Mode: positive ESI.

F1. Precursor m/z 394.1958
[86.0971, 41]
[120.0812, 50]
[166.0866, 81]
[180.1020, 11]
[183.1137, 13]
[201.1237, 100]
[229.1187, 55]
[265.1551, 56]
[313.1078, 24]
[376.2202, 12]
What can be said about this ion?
Fragments with one fitting formula: 120.0812 C8H10N+, 86.0971 C5H12N+. No confident formula. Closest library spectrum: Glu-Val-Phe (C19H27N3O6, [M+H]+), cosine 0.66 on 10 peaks; too weak to name it. Elutes at 4.3 min.

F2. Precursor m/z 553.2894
[86.0971, 44] C5H12N+
[100.0763, 100] C5H10NO+
[169.1338, 19] C9H17N2O+
[213.1601, 46] C11H21N2O2+
[229.1188, 28] C10H17N2O4+
[241.1547, 21] C12H21N2O3+
[247.1291, 69] C10H19N2O5+
[360.2172, 34] C21H30NO4+
[388.2079, 17] C17H30N3O7+
[553.2822, 36] C26H41N4O9+ (precursor)
Best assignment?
Tentative composition C26H41N4O9+. Elutes at 4.3 min.

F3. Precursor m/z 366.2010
[84.0815, 8] C5H10N+
[86.0972, 27] C5H12N+
[87.0560, 9] C3H7N2O+
[120.0813, 21] C8H10N+
[159.1132, 8] C7H15N2O2+
[166.0865, 12] C9H12NO2+
[173.1289, 100] C8H17N2O2+
[180.1022, 10] C10H14NO2+
[201.1237, 20] C9H17N2O3+
[348.1865, 6]
What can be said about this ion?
[M+H]+ of C18H27N3O5; a weak lead is Ser-Leu-Phe, CC(C)CC(NC(=O)C(N)CO)C(=O)NC(Cc1ccccc1)C(=O)O or something close to it. Likely class: Polypeptides. Elutes at 4.2 min.
Possible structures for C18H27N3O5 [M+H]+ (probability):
- Ser-Leu-Phe, CC(C)CC(NC(=O)C(N)CO)C(=O)NC(Cc1ccccc1)C(=O)O: 26%
- Ser-Ile-Phe, CCC(C)C(NC(=O)C(N)CO)C(=O)NC(Cc1ccccc1)C(=O)O: 7%
- not listed: 67%

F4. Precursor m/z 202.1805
[81.0706, 3]
[83.0863, 7] C6H11+
[97.0654, 3]
[107.0861, 3]
[121.1015, 3]
[146.0802, 4]
[149.1328, 5] C11H17+ (loss of 2 H2O + NH3)
[184.1343, 5]
[184.1699, 100] C11H22NO+ (loss of H2O)
[202.1805, 65] C11H24NO2+ (precursor)
What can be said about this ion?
[M+H]+ of C11H23NO2; probably 11-aminoundecanoicacid, NCCCCCCCCCCC(=O)O or a near isomer. Likely class: Fatty Acyls. Elutes at 4.3 min.
Possible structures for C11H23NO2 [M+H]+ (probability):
- 11-aminoundecanoicacid, NCCCCCCCCCCC(=O)O: 72%
- 11-hydroxyundecanamide, NC(=O)CCCCCCCCCCO: 5%
- not listed: 23%

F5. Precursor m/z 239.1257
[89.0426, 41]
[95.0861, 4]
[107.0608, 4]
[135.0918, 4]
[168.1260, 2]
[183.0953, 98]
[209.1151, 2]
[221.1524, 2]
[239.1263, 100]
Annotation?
Tentative composition C11H20NaO4+. A better scan would help confirm this. Elutes at 4.5 min.

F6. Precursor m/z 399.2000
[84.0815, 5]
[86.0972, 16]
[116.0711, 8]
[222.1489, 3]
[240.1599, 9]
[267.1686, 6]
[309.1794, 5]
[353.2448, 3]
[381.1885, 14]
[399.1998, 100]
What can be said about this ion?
Fragments with one fitting formula: 116.0711 C5H10NO2+, 86.0972 C5H12N+, 84.0815 C5H10N+. No confident formula. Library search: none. Elutes at 4.3 min.

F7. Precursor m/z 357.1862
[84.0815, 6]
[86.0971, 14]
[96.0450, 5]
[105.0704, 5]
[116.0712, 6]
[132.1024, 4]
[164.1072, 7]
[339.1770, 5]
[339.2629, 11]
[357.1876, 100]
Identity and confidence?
Neutral losses: H2O to 339.1770. Fragments with one fitting formula: 132.1024 C6H14NO2+, 116.0712 C5H10NO2+, 105.0704 C8H9+, 96.0450 C5H6NO+, 86.0971 C5H12N+, 84.0815 C5H10N+. No confident formula. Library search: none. Elutes at 4.5 min.

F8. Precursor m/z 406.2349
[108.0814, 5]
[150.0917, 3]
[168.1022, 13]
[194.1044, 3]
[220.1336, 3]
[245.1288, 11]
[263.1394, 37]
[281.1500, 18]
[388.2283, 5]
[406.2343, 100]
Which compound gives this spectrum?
Formula candidates: C21H32N3O5+ 0.54. If right, neutral C21H31N3O5, [M+H]+. Assuming C21H32N3O5+: fragment formulas: 281.1500 C14H21N2O4+, 263.1394 C14H19N2O3+, 245.1288 C14H17N2O2+, 220.1336 C13H18NO2+, 168.1022 C9H14NO2+, 150.0917 C9H12NO+, 108.0814 C7H10N+. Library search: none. Elutes at 4.5 min.

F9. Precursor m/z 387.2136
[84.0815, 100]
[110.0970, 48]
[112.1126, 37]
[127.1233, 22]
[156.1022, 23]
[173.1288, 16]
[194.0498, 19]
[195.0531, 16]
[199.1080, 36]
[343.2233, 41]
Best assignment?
Neutral losses: CO2 to 343.2233. Fragments with one fitting formula: 156.1022 C8H14NO2+, 127.1233 C7H15N2+, 112.1126 C7H14N+, 110.0970 C7H12N+, 84.0815 C5H10N+. Formula candidates: C18H31N2O7+ 0.30. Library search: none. Elutes at 4.2 min.

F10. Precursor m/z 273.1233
[81.0706, 2]
[84.0815, 67] C5H10N+
[86.0971, 3] C5H12N+
[105.0704, 5] C8H9+
[162.0552, 23] C9H8NO2+
[237.1474, 3]
[241.1329, 2]
[255.1738, 4]
[256.1909, 6]
[273.1243, 100] C15H17N2O3+ (precursor)
Identity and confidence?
Tentative composition C15H17N2O3+. Elutes at 4.2 min.
Possible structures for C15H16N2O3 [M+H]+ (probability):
- N-(2-oxochromen-6-yl)piperidine-2-carboxamide, O=C(Nc1ccc2oc(=O)ccc2c1)C1CCCCN1: 7%
- 1-oxo-2-[(3S)-2-oxoazepan-3-yl]-3H-isoindole-4-carbaldehyde, O=Cc1cccc2c1CN(C1CCCCNC1=O)C2=O: 4%
- 4-methyl-2-[(3S)-2-oxoazepan-3-yl]isoindole-1,3-dione, Cc1cccc2c1C(=O)N(C1CCCCNC1=O)C2=O: 3%
- not listed: 86%

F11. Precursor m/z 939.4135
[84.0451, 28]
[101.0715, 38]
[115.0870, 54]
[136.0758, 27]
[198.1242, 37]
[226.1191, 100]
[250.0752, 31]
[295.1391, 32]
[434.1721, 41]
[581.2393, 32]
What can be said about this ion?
Fragments with one fitting formula: 115.0870 C5H11N2O+, 101.0715 C4H9N2O+, 84.0451 C4H6NO+. No confident formula. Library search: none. Elutes at 4.6 min.

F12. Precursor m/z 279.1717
[86.0971, 12] C5H12N+
[120.0812, 100] C8H10N+
[132.1022, 4] C6H14NO2+
[233.1652, 4]
[279.1702, 6] C15H23N2O3+ (precursor)
Identity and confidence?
[M+H]+ of C15H22N2O3; a weak lead is H-Phe-Leu-OH, CC(C)CC(NC(=O)C(N)Cc1ccccc1)C(=O)O or something close to it. Likely class: Carboxylic acids and derivatives. Elutes at 4.6 min.

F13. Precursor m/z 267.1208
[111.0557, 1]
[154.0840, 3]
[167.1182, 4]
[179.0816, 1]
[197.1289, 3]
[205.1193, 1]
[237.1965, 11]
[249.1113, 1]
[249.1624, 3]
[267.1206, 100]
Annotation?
Tentative composition C12H20NaO5+. This ion alone may not settle the call. Elutes at 4.2 min.

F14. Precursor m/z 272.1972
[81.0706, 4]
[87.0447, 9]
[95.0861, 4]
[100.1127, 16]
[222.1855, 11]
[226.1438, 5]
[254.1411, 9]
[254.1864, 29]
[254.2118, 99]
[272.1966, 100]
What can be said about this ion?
Tentative composition C13H26N3O3+. The call may need more than this one scan. Elutes at 4.5 min.

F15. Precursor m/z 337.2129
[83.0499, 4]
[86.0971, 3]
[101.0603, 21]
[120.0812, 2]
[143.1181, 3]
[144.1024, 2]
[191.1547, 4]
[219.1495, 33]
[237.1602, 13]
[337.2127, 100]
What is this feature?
Neutral losses: C6H10O4 to 191.1547. Formula candidates: C18H29N2O4+ 0.61. If right, neutral C18H28N2O4, [M+H]+. Assuming C18H29N2O4+: peaks explained: 237.1602 C13H21N2O2+, 219.1495 C13H19N2O+, 191.1547 C12H19N2+, 144.1024 C7H14NO2+, 143.1181 C7H15N2O+, 120.0812 C8H10N+, 101.0603 C5H9O2+, 86.0971 C5H12N+, 83.0499 C5H7O+. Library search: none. Elutes at 4.2 min.

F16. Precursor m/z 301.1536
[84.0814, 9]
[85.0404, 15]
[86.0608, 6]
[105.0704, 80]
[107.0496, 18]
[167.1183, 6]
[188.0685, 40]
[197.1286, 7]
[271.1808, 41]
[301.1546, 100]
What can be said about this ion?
Fragments with one fitting formula: 167.1183 C9H15N2O+, 107.0496 C7H7O+, 105.0704 C8H9+, 86.0608 C4H8NO+, 85.0404 C3H5N2O+, 84.0814 C5H10N+. No confident formula. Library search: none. Elutes at 4.4 min.

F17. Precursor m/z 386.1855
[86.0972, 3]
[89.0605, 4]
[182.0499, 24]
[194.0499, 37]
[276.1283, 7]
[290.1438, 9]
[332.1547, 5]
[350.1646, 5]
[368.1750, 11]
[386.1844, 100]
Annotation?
Neutral losses: H2O to 368.1750, 2 H2O to 350.1646, 3 H2O to 332.1547. Fragments with one fitting formula: 89.0605 C4H9O2+, 86.0972 C5H12N+. Formula candidates: C15H34NO6P2+ 0.17. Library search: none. Elutes at 4.2 min.

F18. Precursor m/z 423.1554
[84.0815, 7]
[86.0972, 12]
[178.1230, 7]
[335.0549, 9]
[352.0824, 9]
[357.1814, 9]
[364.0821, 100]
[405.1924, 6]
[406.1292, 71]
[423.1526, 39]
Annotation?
Neutral losses: NH3 to 406.1292, C3H9N to 364.0821. Formula candidates: C23H23N2O6+ 0.63; C15H27N4O8S+ 0.33. Assuming C23H23N2O6+: main product ions: 406.1292 C23H20NO6+, 364.0821 C20H14NO6+, 352.0824 C19H14NO6+, 335.0549 C19H11O6+, 178.1230 C11H16NO+, 86.0972 C5H12N+, 84.0815 C5H10N+. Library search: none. Elutes at 4.4 min.

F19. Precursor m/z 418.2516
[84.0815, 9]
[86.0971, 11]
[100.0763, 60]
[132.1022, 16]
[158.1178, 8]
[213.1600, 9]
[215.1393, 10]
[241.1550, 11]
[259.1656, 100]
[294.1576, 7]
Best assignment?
Fragments with one fitting formula: 132.1022 C6H14NO2+, 100.0763 C5H10NO+, 86.0971 C5H12N+, 84.0815 C5H10N+. No confident formula. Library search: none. Elutes at 4.7 min.

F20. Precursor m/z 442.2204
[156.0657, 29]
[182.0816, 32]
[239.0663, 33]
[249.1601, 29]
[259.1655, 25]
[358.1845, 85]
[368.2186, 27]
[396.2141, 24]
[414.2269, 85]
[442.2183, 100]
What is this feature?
Neutral losses: CO to 414.2269, CH2O2 to 396.2141. No confident formula. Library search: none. Elutes at 4.5 min.

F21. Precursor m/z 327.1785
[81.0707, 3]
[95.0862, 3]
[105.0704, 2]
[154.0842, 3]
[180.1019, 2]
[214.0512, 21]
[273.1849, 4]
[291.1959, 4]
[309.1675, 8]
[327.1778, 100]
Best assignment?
Neutral losses: H2O to 309.1675. Fragments with one fitting formula: 105.0704 C8H9+, 95.0862 C7H11+, 81.0707 C6H9+. No confident formula. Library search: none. Elutes at 4.3 min.

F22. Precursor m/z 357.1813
[86.0971, 16] C5H12N+
[89.0604, 10]
[96.0450, 21] C5H6NO+
[103.0548, 7] C8H7+
[105.0704, 21] C8H9+
[130.0866, 20] C6H12NO2+
[131.0494, 6] C9H7O+
[133.0862, 7]
[216.1394, 9] C14H18NO+
[357.1820, 100] C20H25N2O4+ (precursor)
Best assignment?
Tentative composition C20H25N2O4+. A better scan would help confirm this. Elutes at 4.4 min.

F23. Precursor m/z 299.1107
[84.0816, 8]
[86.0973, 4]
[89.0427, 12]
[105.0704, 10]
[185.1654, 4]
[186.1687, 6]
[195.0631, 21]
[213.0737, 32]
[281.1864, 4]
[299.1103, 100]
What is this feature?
Fragments with one fitting formula: 105.0704 C8H9+, 86.0973 C5H12N+, 84.0816 C5H10N+. No confident formula. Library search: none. Elutes at 4.3 min.

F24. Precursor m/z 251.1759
[87.0447, 12] C4H7O2+
[165.1389, 45] C10H17N2+ (loss of C4H6O2)
[251.1756, 100] C14H23N2O2+ (precursor)
Best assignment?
Tentative composition C14H23N2O2+. A better scan would help confirm this. Elutes at 4.2 min.

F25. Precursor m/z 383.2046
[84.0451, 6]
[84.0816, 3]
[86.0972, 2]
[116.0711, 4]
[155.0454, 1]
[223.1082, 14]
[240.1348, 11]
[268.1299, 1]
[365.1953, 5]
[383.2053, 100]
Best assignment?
Neutral losses: H2O to 365.1953. Formula candidates: C16H27N6O5+ 0.50; C14H32N4O6P+ 0.12. If right, neutral C16H26N6O5, [M+H]+. Assuming C16H27N6O5+: fragments: 365.1953 C16H25N6O4+, 268.1299 C12H18N3O4+, 240.1348 C11H18N3O3+, 223.1082 C11H15N2O3+, 155.0454 C6H7N2O3+, 116.0711 C5H10NO2+, 86.0972 C5H12N+, 84.0816 C5H10N+, 84.0451 C4H6NO+. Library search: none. Elutes at 4.1 min.

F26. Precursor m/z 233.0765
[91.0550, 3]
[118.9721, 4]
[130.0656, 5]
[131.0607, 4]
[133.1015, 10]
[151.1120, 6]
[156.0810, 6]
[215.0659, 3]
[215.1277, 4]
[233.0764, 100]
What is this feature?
Neutral losses: H2O to 215.0659. Fragments with one fitting formula: 156.0810 C11H10N+, 133.1015 C10H13+, 131.0607 C8H7N2+, 130.0656 C9H8N+, 91.0550 C7H7+. No confident formula. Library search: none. Elutes at 4.6 min.

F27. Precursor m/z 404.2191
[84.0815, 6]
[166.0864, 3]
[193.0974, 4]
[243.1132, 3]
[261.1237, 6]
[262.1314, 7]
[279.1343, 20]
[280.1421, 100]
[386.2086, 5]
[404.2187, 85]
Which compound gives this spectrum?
Formula candidates: C21H30N3O5+ 0.88. If right, neutral C21H29N3O5, [M+H]+. Assuming C21H30N3O5+: peaks explained: 386.2086 C21H28N3O4+, 279.1343 C14H19N2O4+, 261.1237 C14H17N2O3+, 193.0974 C10H13N2O2+, 84.0815 C5H10N+. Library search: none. Elutes at 4.2 min.

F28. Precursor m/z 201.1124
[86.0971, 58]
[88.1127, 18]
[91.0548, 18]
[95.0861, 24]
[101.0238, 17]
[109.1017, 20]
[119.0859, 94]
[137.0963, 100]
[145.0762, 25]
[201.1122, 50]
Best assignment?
Neutral losses: CH2O2 + H2O to 137.0963. Fragments with one fitting formula: 145.0762 C9H9N2+, 109.1017 C8H13+, 101.0238 C4H5O3+, 95.0861 C7H11+. No confident formula. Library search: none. Elutes at 4.2 min.

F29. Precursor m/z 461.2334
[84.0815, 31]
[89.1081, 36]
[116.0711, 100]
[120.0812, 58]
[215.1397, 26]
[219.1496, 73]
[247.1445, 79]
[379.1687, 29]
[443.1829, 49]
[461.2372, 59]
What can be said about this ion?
Fragments with one fitting formula: 120.0812 C8H10N+, 116.0711 C5H10NO2+, 89.1081 C4H13N2+, 84.0815 C5H10N+. No confident formula. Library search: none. Elutes at 4.3 min.

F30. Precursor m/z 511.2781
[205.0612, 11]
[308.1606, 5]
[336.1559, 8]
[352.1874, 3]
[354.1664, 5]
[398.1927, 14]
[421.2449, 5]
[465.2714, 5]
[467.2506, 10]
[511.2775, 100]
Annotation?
Formula candidates: C24H39N4O8+ 0.09. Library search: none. Elutes at 4.3 min.

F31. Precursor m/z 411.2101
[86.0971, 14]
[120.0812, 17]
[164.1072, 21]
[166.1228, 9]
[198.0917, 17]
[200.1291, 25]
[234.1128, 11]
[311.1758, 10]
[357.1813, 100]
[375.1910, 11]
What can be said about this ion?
Fragments with one fitting formula: 120.0812 C8H10N+, 86.0971 C5H12N+. No confident formula. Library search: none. Elutes at 4.7 min.

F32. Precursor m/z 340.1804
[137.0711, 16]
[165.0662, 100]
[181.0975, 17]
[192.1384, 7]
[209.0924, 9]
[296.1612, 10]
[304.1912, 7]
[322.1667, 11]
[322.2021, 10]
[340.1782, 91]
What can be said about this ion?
No confident formula. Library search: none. Elutes at 4.5 min.

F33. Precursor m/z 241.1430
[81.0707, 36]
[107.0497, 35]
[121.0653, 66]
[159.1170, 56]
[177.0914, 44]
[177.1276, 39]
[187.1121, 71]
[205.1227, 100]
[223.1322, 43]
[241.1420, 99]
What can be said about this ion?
Neutral losses: H2O to 223.1322, 2 H2O to 205.1227, 3 H2O to 187.1121, CH2O2 + H2O to 177.1276. Fragments with one fitting formula: 121.0653 C8H9O+, 107.0497 C7H7O+, 81.0707 C6H9+. No confident formula. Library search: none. Elutes at 4.2 min.

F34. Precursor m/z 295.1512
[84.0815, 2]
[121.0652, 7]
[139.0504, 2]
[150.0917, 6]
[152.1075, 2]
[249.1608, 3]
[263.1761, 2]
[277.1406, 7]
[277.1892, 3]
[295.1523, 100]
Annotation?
Neutral losses: H2O to 277.1406. Fragments with one fitting formula: 84.0815 C5H10N+. Formula candidates: C11H23N2O7+ 0.14. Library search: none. Elutes at 4.2 min.

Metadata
Species: Mus musculus
Mass spectrometer: Q Exactive
Preparation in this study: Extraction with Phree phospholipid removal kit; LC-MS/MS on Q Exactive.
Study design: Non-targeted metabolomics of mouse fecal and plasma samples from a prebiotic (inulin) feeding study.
Treatment: inulin prebiotic
Extract: Phree phospholipid removal kit
Material: feces
Study: Plasma and Fecal Samples
